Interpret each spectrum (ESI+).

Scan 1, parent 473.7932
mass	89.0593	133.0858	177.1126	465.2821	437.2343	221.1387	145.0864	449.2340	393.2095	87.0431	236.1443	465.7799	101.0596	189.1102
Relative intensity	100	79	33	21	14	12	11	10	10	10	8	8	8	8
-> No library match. Formula: undetermined. Low-mass fragments fit 145.0864 C7H13O3+, 101.0596 C5H9O2+, 89.0593 C4H9O2+. Elutes at 187 s.

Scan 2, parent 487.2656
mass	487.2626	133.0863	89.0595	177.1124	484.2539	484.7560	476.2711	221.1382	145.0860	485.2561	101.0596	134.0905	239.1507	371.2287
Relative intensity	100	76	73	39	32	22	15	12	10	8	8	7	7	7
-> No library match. Candidate ion formulas, none certain: C23H39N2O9+ 0.11. Low-mass fragments fit 145.0860 C7H13O3+, 101.0596 C5H9O2+, 89.0595 C4H9O2+. Elutes at 187 s.

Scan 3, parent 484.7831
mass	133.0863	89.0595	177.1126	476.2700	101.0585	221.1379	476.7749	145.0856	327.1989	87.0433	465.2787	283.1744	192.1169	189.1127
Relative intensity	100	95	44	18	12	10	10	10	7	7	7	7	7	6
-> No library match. Formula: undetermined. Low-mass fragments fit 89.0595 C4H9O2+. Elutes at 187 s.
